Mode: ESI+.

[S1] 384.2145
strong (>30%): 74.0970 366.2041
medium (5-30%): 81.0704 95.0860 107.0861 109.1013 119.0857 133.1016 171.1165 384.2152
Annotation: Losses from the precursor: H2O to 366.2041. By mass alone: 119.0857 C9H11+, 109.1013 C8H13+, 95.0860 C7H11+, 81.0704 C6H9+. Formula: undetermined. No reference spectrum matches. Observed at 415 s.

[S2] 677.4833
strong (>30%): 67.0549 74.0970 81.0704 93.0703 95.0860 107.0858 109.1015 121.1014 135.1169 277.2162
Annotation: By mass alone: 109.1015 C8H13+, 107.0858 C8H11+, 95.0860 C7H11+, 93.0703 C7H9+. Formula: undetermined. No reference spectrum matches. Observed at 414 s.

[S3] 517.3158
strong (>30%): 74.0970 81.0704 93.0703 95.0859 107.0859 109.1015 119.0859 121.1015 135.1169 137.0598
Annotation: Best ion formula, uncertain: C30H45O7+. Estimated probability 0.82. Observed at 414 s.

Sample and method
Source given for the study: environmental samples
MS platform: Q Exactive HF
Preparation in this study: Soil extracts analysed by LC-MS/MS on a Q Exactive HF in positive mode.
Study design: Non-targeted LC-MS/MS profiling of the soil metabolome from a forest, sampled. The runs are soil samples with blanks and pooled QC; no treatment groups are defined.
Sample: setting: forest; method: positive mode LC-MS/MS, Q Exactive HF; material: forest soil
Study: Tuebingen Forest Soil Meta-Metabolome
